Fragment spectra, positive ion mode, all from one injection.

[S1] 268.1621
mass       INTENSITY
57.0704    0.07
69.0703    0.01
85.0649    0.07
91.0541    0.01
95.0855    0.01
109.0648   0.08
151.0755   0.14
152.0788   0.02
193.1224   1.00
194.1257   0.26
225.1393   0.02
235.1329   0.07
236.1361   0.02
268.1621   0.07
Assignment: Best ion formula, uncertain: C15H23O4+. What was isolated is the M+1 isotope of that ion. (p = 0.77). Elutes at 5.1 min.

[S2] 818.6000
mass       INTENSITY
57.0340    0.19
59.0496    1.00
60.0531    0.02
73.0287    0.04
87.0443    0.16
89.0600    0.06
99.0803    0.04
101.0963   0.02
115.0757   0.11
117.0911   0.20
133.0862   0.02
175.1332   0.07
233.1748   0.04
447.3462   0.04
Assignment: By mass alone: 117.0911 C6H13O2+, 115.0757 C6H11O2+, 89.0600 C4H9O2+, 87.0443 C4H7O2+, 59.0496 C3H7O+, 57.0340 C3H5O+. Elutes at 6.5 min.

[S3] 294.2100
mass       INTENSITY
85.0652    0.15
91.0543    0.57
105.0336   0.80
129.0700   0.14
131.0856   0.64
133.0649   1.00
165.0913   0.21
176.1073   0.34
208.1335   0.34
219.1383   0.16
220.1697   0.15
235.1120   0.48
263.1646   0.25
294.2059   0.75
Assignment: By mass alone: 91.0543 C7H7+, 85.0652 C5H9O+. Often a marker: 91.0543 (benzyl or tropylium); isomers are possible. Elutes at 5.3 min.

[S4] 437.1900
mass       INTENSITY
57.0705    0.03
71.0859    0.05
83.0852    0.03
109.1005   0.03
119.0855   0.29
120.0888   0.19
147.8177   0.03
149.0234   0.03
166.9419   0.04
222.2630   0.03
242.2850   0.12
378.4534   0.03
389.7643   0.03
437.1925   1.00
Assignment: By mass alone: 119.0855 C9H11+, 109.1005 C8H13+, 83.0852 C6H11+, 71.0859 C5H11+, 57.0705 C4H9+. Elutes at 5.3 min.

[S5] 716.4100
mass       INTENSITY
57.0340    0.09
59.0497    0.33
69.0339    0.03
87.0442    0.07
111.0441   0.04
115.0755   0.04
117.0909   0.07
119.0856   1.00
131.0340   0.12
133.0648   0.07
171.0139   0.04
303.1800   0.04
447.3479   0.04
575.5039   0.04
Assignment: By mass alone: 119.0856 C9H11+, 87.0442 C4H7O2+, 59.0497 C3H7O+, 57.0340 C3H5O+. Elutes at 6.0 min.

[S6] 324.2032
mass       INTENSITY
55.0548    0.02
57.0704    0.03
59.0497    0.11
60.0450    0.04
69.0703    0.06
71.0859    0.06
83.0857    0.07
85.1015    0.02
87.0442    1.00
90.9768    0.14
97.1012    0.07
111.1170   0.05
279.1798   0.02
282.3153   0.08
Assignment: C14H30NO7+; most likely C14H26O7 as [M+NH4]+. No structure assigned. (p = 0.73). Elutes at 7.4 min.
Assigned peaks: 59.0497: C3H7O+ | 69.0703: C5H9+ | 71.0859: C5H11+ | 83.0857: C6H11+ | 87.0442: C4H7O2+ | 97.1012: C7H13+ | 111.1170: C8H15+

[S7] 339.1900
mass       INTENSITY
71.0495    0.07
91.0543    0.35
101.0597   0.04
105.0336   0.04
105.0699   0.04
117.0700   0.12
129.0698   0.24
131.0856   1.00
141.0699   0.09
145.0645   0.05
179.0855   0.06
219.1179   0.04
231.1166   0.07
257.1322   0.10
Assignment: Candidate ion formulas, none certain: C17H27N2O5+ (84% of fragment height). By mass alone: 141.0699 C11H9+, 131.0856 C10H11+, 129.0698 C10H9+, 117.0700 C9H9+, 91.0543 C7H7+, 71.0495 C4H7O+. Often a marker: 91.0543 (benzyl or tropylium); isomers are possible. Elutes at 5.1 min.

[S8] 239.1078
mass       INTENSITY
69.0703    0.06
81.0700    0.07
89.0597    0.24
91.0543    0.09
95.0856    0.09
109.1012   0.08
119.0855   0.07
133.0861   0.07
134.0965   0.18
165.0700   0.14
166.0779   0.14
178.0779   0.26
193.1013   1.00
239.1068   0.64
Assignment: C16H15O2+; most likely C16H14O2 as [M+H]+. No structure assigned. (p = 0.76). Elutes at 5.3 min.
Chance of each structure: Cicloprofen, CC(C(=O)O)c1ccc2c(c1)Cc1ccccc1-2 as [M+H]+ 13% | 2-[4-[hydroxy(phenyl)methyl]phenyl]propanoic acid, CC(C(=O)O)c1ccc(C(O)c2ccccc2)cc1 as [M+H-H2O]+ 5% | something else 82%
Assigned peaks: 69.0703: C5H9+ | 81.0700: C6H9+ | 91.0543: C7H7+ | 119.0855: C9H11+ | 165.0700: C13H9+ loss of C3H6O2 | 166.0779: C13H10+• | 178.0779: C14H10+• | 193.1013: C15H13+ loss of CH2O2 | 239.1068: C16H15O2+ precursor

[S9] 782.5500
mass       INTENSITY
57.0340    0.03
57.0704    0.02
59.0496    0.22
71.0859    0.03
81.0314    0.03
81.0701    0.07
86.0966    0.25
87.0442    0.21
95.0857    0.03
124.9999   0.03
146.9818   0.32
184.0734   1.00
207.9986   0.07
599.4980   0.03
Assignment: By mass alone: 87.0442 C4H7O2+, 86.0966 C5H12N+, 81.0701 C6H9+, 59.0496 C3H7O+. Elutes at 7.7 min.

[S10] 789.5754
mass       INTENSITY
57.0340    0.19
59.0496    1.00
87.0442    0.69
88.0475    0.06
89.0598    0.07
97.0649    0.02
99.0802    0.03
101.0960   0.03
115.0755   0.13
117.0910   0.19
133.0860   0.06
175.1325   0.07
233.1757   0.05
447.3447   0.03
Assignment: By mass alone: 133.0860 C6H13O3+, 115.0755 C6H11O2+, 89.0598 C4H9O2+, 87.0442 C4H7O2+, 59.0496 C3H7O+, 57.0340 C3H5O+. Elutes at 6.1 min.

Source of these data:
Organism: Homo sapiens
Mass spectrometer: Q Exactive
Study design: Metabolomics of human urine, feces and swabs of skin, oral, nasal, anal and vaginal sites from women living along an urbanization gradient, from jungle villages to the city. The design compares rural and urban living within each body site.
Sample: clinical group: healthy; material: urine; extract: methanol; method: C18 positive ESI, Q Exactive
Title: Amerindians UrbanizationGradient
